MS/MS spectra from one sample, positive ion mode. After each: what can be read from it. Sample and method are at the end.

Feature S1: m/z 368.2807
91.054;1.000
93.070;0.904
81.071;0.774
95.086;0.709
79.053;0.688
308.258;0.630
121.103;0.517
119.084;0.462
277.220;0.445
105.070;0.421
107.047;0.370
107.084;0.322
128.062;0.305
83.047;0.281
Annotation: Ion formula probably C21H38NO4+. A better scan would help confirm this. Confidence 0.88. RT = 3.8 min.
Peak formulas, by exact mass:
m/z 308.258 C19H34NO2+ (loss of C2H4O2)
m/z 121.103 C9H13+
m/z 105.070 C8H9+
m/z 95.086 C7H11+
m/z 93.070 C7H9+
m/z 91.054 C7H7+
m/z 81.071 C6H9+
m/z 79.053 C6H7+

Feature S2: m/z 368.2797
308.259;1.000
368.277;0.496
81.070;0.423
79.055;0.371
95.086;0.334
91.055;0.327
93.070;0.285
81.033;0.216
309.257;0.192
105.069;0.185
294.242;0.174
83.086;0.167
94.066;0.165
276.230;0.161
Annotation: Ion formula probably C21H38NO4+. Confidence 0.89. RT = 3.6 min.
Peak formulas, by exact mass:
m/z 368.277 precursor
m/z 308.259 C19H34NO2+ (loss of C2H4O2)
m/z 294.242 C18H32NO2+ (loss of C3H6O2)
m/z 105.069 C8H9+
m/z 95.086 C7H11+
m/z 94.066 C6H8N+
m/z 93.070 C7H9+
m/z 91.055 C7H7+
m/z 83.086 C6H11+
m/z 81.070 C6H9+
m/z 81.033 C5H5O+
m/z 79.055 C6H7+

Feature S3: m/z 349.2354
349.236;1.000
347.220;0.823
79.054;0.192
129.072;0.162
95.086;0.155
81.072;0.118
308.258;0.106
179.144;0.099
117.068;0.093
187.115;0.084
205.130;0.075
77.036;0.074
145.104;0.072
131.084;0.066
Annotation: Ion formula probably C21H33O4+. A better scan would help confirm this. RT = 3.8 min

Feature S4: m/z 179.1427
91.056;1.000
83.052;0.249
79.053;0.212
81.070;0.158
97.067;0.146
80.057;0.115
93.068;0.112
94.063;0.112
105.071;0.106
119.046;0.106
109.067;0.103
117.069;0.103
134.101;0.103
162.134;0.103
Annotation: Likely formula C12H18O ([M+H]+, ion C12H19O+). Confidence 0.89. RT = 3.7 min.
Structure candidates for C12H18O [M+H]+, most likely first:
4-Methyl-1-phenyl-2-pentanol, CC(C)CC(O)Cc1ccccc1 0.21
3-Methyl-1-phenyl-3-pentanol, CCC(C)(O)CCc1ccccc1 0.06
CC12CCCCCC1=CC(=O)CC2 0.05
other 0.68
Peak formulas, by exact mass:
m/z 117.069 C9H9+ (loss of C3H10O)
m/z 105.071 C8H9+ (loss of C4H10O)
m/z 91.056 C7H7+ (loss of C5H12O)
m/z 81.070 C6H9+ (loss of C6H10O)
m/z 79.053 C6H7+

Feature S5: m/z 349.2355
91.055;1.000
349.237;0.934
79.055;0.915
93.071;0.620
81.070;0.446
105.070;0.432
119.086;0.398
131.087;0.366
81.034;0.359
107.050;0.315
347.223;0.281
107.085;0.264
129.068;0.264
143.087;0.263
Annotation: Ion formula probably C19H34NaO4+. Another ion of the same compound would help confirm this. Confidence 0.83. RT = 3.5 min.
Peak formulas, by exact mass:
m/z 349.237 precursor
m/z 143.087 C11H11+
m/z 131.087 C10H11+
m/z 119.086 C9H11+
m/z 107.085 C8H11+
m/z 107.050 C7H7O+
m/z 105.070 C8H9+
m/z 93.071 C7H9+
m/z 91.055 C7H7+
m/z 81.070 C6H9+
m/z 81.034 C5H5O+
m/z 79.055 C6H7+

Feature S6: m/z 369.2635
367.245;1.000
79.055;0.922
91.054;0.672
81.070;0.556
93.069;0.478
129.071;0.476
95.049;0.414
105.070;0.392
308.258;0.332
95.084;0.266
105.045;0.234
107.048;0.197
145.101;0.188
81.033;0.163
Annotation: Ion formula C21H37O5+; adduct and structure open. Confidence 1.00. RT = 3.2 min.
Peak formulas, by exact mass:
m/z 145.101 C11H13+
m/z 129.071 C10H9+
m/z 107.048 C7H7O+
m/z 105.070 C8H9+
m/z 95.084 C7H11+
m/z 95.049 C6H7O+
m/z 93.069 C7H9+
m/z 91.054 C7H7+
m/z 81.070 C6H9+
m/z 81.033 C5H5O+
m/z 79.055 C6H7+

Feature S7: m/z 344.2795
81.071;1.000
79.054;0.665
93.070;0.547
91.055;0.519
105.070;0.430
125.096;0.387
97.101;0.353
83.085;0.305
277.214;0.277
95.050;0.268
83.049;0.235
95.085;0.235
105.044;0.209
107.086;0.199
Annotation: Likely formula C19H34O4 ([M+NH4]+, ion C19H38NO4+). Confidence 0.90. RT = 3.6 min.
Peak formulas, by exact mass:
m/z 277.214 C18H29O2+ (loss of CH9NO2)
m/z 125.096 C8H13O+
m/z 107.086 C8H11+
m/z 105.070 C8H9+
m/z 97.101 C7H13+
m/z 95.085 C7H11+
m/z 95.050 C6H7O+
m/z 93.070 C7H9+
m/z 91.055 C7H7+
m/z 83.085 C6H11+
m/z 83.049 C5H7O+
m/z 81.071 C6H9+
m/z 79.054 C6H7+

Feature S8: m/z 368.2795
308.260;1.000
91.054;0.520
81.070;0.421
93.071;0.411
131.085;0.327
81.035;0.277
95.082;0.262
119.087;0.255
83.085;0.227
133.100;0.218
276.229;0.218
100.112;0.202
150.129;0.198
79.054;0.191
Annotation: Ion formula probably C21H38NO4+. A better scan would help confirm this. Confidence 0.88. RT = 3.8 min.
Peak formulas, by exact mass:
m/z 308.260 C19H34NO2+ (loss of C2H4O2)
m/z 150.129 C10H16N+
m/z 133.100 C10H13+
m/z 131.085 C10H11+
m/z 100.112 C6H14N+
m/z 93.071 C7H9+
m/z 91.054 C7H7+
m/z 83.085 C6H11+
m/z 81.070 C6H9+
m/z 81.035 C5H5O+
m/z 79.054 C6H7+

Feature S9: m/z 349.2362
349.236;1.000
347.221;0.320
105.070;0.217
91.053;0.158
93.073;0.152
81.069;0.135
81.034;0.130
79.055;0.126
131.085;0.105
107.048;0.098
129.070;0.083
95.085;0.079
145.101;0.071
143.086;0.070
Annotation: Ion formula probably C21H33O4+. Confidence 0.84. RT = 3.8 min.
Peak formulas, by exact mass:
m/z 349.236 precursor
m/z 145.101 C11H13+
m/z 143.086 C11H11+
m/z 131.085 C10H11+
m/z 129.070 C10H9+
m/z 107.048 C7H7O+
m/z 105.070 C8H9+
m/z 95.085 C7H11+
m/z 91.053 C7H7+
m/z 81.069 C6H9+
m/z 81.034 C5H5O+
m/z 79.055 C6H7+

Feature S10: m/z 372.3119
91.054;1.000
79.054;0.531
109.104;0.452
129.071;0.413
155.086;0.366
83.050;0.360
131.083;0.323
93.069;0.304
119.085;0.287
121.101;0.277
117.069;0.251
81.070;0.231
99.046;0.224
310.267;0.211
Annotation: Fragments with one fitting formula: 155.086 C12H11+, 121.101 C9H13+, 81.070 C6H9+. No formula scored well. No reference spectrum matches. RT = 3.7 min

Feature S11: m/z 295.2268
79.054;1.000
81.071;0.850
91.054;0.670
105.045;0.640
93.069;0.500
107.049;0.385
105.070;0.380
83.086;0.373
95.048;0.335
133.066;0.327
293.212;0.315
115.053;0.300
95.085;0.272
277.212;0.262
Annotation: Likely formula C18H30O3 ([M+H]+, ion C18H31O3+). Confidence 0.73. RT = 3.0 min.
Structure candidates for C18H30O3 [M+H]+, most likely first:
8-(5-hexylfuran-2-yl)octanoic acid, CCCCCCc1ccc(CCCCCCCC(=O)O)o1 0.07
colneleic acid, CCCCCC=CC=COC=CCCCCCCC(=O)O 0.03
other 0.90
Peak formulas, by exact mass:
m/z 133.066 C9H9O+
m/z 115.053 C9H7+
m/z 107.049 C7H7O+
m/z 105.070 C8H9+
m/z 95.085 C7H11+
m/z 93.069 C7H9+
m/z 91.054 C7H7+
m/z 83.086 C6H11+
m/z 81.071 C6H9+
m/z 79.054 C6H7+

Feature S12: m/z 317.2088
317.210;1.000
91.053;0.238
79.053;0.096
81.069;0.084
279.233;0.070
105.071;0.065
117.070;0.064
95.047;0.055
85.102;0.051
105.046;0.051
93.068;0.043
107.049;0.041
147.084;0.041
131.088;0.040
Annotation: Ion formula probably C20H29O3+. Confidence 0.73. RT = 3.6 min.
Peak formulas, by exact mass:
m/z 317.210 precursor
m/z 117.070 C9H9+
m/z 107.049 C7H7O+
m/z 105.071 C8H9+
m/z 91.053 C7H7+
m/z 85.102 C6H13+
m/z 81.069 C6H9+
m/z 79.053 C6H7+

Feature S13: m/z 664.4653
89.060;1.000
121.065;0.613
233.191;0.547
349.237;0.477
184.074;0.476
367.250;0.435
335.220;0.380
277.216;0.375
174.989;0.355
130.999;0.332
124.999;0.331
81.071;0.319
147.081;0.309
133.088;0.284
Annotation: Fragments with one fitting formula: 89.060 C4H9O2+, 81.071 C6H9+. No formula scored well. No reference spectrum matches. RT = 3.6 min

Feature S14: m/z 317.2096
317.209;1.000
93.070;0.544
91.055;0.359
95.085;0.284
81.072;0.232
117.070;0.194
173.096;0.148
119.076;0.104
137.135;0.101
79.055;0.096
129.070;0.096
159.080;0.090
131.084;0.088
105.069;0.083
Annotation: Ion formula probably C20H29O3+. Confidence 0.87. RT = 3.6 min.
Peak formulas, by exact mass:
m/z 317.209 precursor
m/z 173.096 C12H13O+
m/z 159.080 C11H11O+
m/z 129.070 C10H9+
m/z 117.070 C9H9+
m/z 105.069 C8H9+
m/z 95.085 C7H11+
m/z 93.070 C7H9+
m/z 91.055 C7H7+
m/z 79.055 C6H7+

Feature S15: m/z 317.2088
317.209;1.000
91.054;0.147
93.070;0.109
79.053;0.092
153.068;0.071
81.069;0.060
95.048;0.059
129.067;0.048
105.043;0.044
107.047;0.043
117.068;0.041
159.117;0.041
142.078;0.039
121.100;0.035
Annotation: Ion formula probably C20H29O3+. RT = 3.6 min

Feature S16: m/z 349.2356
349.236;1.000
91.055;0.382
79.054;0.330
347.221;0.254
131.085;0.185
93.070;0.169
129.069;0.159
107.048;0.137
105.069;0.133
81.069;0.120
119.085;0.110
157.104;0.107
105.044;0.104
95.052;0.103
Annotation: Ion formula probably C19H34NaO4+. Another ion of the same compound would help confirm this. Confidence 0.90. RT = 3.6 min.
Peak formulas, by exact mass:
m/z 349.236 precursor
m/z 131.085 C10H11+
m/z 119.085 C9H11+
m/z 93.070 C7H9+
m/z 91.055 C7H7+
m/z 79.054 C6H7+

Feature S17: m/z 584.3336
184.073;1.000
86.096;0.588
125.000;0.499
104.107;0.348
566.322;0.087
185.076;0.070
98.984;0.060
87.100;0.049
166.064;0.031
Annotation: A weak lead: LPC 22:6;O, C30H50NO8P, [M+H]+. Confidence 0.59. RT = 3.1 min.
Peak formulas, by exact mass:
m/z 566.322 C30H49NO7P+ (loss of H2O)
m/z 184.073 C5H15NO4P+
m/z 125.000 C2H6O4P+
m/z 104.107 C5H14NO+
m/z 98.984 H4O4P+
m/z 86.096 C5H12N+

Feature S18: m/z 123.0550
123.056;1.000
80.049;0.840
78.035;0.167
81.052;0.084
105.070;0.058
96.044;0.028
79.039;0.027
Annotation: [M+H]+ of C6H6N2O, probably Nicotinamide, NC(=O)c1cccnc1. Likely class: Pyridines and derivatives. Confidence 0.75. RT = 3.0 min.
Structure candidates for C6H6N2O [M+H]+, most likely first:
Nicotinamide, NC(=O)c1cccnc1 0.75
other 0.25
Peak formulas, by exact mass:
m/z 123.056 precursor
m/z 80.049 C5H6N+ (loss of HNCO)
m/z 78.035 C5H4N+ (loss of CH3NO)

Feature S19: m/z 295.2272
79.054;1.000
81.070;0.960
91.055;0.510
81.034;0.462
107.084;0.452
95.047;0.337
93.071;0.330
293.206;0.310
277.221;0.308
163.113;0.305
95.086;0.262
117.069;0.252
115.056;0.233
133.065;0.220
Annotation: Ion formula probably C18H31O3+. Confidence 0.80. RT = 3.0 min.
Peak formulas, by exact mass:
m/z 163.113 C11H15O+
m/z 133.065 C9H9O+
m/z 117.069 C9H9+
m/z 115.056 C9H7+
m/z 107.084 C8H11+
m/z 95.086 C7H11+
m/z 93.071 C7H9+
m/z 91.055 C7H7+
m/z 81.070 C6H9+
m/z 81.034 C5H5O+
m/z 79.054 C6H7+

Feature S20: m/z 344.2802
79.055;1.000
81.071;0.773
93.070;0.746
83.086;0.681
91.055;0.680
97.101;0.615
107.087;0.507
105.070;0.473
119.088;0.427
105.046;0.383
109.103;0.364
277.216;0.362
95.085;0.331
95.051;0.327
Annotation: Likely formula C19H34O4 ([M+NH4]+, ion C19H38NO4+). Confidence 0.89. RT = 3.6 min.
Peak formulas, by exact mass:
m/z 277.216 C18H29O2+ (loss of CH9NO2)
m/z 109.103 C8H13+
m/z 107.087 C8H11+
m/z 105.070 C8H9+
m/z 97.101 C7H13+
m/z 95.085 C7H11+
m/z 95.051 C6H7O+
m/z 93.070 C7H9+
m/z 91.055 C7H7+
m/z 83.086 C6H11+
m/z 81.071 C6H9+
m/z 79.055 C6H7+

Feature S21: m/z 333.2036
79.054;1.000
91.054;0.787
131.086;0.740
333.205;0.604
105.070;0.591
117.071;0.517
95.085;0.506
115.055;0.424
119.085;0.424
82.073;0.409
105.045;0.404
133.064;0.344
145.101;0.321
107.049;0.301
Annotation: Ion formula probably C20H29O4+. Confidence 0.70. RT = 3.5 min.
Peak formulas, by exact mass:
m/z 333.205 precursor
m/z 145.101 C11H13+
m/z 133.064 C9H9O+
m/z 131.086 C10H11+
m/z 119.085 C9H11+
m/z 117.071 C9H9+
m/z 115.055 C9H7+
m/z 107.049 C7H7O+
m/z 105.070 C8H9+
m/z 95.085 C7H11+
m/z 91.054 C7H7+
m/z 79.054 C6H7+

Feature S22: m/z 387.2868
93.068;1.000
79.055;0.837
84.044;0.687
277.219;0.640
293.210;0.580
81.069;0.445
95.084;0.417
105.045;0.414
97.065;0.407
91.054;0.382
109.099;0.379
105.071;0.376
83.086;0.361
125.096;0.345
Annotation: Ion formula probably C25H39O3+. A better scan would help confirm this. Confidence 0.73. RT = 3.8 min.
Peak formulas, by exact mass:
m/z 293.210 C18H29O3+ (loss of C7H10)
m/z 277.219 C18H29O2+
m/z 125.096 C8H13O+
m/z 105.071 C8H9+
m/z 97.065 C6H9O+
m/z 93.068 C7H9+
m/z 91.054 C7H7+
m/z 83.086 C6H11+
m/z 81.069 C6H9+
m/z 79.055 C6H7+

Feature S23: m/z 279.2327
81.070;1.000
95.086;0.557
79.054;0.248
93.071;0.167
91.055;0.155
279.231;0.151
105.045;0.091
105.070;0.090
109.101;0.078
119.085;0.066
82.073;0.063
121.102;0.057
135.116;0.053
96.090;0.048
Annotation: Likely the lipid FA 18:3 (C18H30O2, [M+H]+). Confidence 0.80. RT = 3.6 min.
Peak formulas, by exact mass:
m/z 279.231 precursor
m/z 135.116 C10H15+
m/z 121.102 C9H13+
m/z 119.085 C9H11+
m/z 109.101 C8H13+
m/z 105.070 C8H9+
m/z 95.086 C7H11+
m/z 93.071 C7H9+
m/z 91.055 C7H7+
m/z 81.070 C6H9+
m/z 79.054 C6H7+

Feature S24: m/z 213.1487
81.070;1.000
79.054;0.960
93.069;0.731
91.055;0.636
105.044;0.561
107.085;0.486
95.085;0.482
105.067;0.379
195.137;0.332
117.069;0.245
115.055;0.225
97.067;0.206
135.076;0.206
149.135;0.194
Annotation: Likely formula C12H22O4 ([M+H-H2O]+, ion C12H21O3+). A better scan would help confirm this. Confidence 0.77. RT = 3.4 min.
Structure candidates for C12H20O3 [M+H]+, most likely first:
Dihydrojasmonic Acid, CCCCCC1C(=O)CCC1CC(=O)O 0.14
other 0.86
Peak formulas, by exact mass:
m/z 195.137 C12H19O2+ (loss of H2O)
m/z 117.069 C9H9+ (loss of C3H12O3)
m/z 115.055 C9H7+ (loss of C3H14O3)
m/z 107.085 C8H11+
m/z 95.085 C7H11+
m/z 93.069 C7H9+
m/z 91.055 C7H7+
m/z 81.070 C6H9+
m/z 79.054 C6H7+

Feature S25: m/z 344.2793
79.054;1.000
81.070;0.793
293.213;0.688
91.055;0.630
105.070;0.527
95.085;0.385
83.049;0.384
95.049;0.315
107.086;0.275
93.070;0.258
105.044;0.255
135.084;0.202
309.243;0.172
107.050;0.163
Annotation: Ion formula probably C19H38NO4+. Confidence 0.56. RT = 3.8 min.
Peak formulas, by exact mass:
m/z 309.243 C19H33O3+ (loss of H2O + NH3)
m/z 107.086 C8H11+
m/z 107.050 C7H7O+
m/z 105.070 C8H9+
m/z 95.085 C7H11+
m/z 95.049 C6H7O+
m/z 93.070 C7H9+
m/z 91.055 C7H7+
m/z 83.049 C5H7O+
m/z 81.070 C6H9+
m/z 79.054 C6H7+

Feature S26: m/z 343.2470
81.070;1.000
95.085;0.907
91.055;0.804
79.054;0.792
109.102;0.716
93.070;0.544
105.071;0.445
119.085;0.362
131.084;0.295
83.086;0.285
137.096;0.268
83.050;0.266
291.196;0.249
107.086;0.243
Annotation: Likely formula C19H34O5 ([M+H]+, ion C19H35O5+). Confidence 0.80. RT = 3.5 min.
Peak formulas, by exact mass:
m/z 291.196 C18H27O3+ (loss of CH8O2)
m/z 137.096 C9H13O+
m/z 131.084 C10H11+
m/z 119.085 C9H11+
m/z 109.102 C8H13+
m/z 107.086 C8H11+
m/z 105.071 C8H9+
m/z 95.085 C7H11+
m/z 93.070 C7H9+
m/z 91.055 C7H7+
m/z 83.086 C6H11+
m/z 83.050 C5H7O+
m/z 81.070 C6H9+
m/z 79.054 C6H7+

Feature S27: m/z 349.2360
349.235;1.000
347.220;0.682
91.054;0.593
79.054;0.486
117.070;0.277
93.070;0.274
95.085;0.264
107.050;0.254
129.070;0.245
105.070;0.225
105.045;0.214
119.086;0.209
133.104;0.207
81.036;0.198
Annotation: Ion formula C21H33O4+; adduct and structure open. A better scan would help confirm this. Confidence 0.96. RT = 3.6 min.
Peak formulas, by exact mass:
m/z 349.235 precursor
m/z 129.070 C10H9+
m/z 119.086 C9H11+
m/z 117.070 C9H9+
m/z 107.050 C7H7O+
m/z 105.070 C8H9+
m/z 95.085 C7H11+
m/z 93.070 C7H9+
m/z 91.054 C7H7+
m/z 79.054 C6H7+

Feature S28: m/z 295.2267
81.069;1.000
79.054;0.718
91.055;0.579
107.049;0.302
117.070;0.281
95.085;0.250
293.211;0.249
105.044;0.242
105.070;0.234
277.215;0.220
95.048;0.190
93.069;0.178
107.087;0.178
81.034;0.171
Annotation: Ion formula C18H31O3+; adduct and structure open. A better scan would help confirm this. Confidence 0.92. RT = 3.1 min.
Peak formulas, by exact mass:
m/z 277.215 C18H29O2+ (loss of H2O)
m/z 117.070 C9H9+
m/z 107.087 C8H11+
m/z 107.049 C7H7O+
m/z 105.070 C8H9+
m/z 95.085 C7H11+
m/z 95.048 C6H7O+
m/z 93.069 C7H9+
m/z 91.055 C7H7+
m/z 81.069 C6H9+
m/z 81.034 C5H5O+
m/z 79.054 C6H7+

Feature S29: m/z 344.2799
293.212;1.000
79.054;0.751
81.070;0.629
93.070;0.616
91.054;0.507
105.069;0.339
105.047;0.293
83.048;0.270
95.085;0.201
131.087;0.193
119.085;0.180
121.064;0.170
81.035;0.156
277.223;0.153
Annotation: Ion formula probably C19H38NO4+. Confidence 0.56. RT = 3.8 min.
Peak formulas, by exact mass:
m/z 131.087 C10H11+
m/z 121.064 C8H9O+
m/z 119.085 C9H11+
m/z 105.069 C8H9+
m/z 95.085 C7H11+
m/z 93.070 C7H9+
m/z 91.054 C7H7+
m/z 83.048 C5H7O+
m/z 81.070 C6H9+
m/z 79.054 C6H7+

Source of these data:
Species: Mus musculus
MS platform: maXis
Preparation in this study: Two-step extraction: 50% methanol then 3:1 dichloromethane:methanol. Kinetex C8 50x2.1 mm column, water and acetonitrile with 0.1% formic acid, maXis QTOF mass spectrometer.
Material: heart tissue
Health: chronic Trypanosoma cruzi infection (Chagas disease)
Title: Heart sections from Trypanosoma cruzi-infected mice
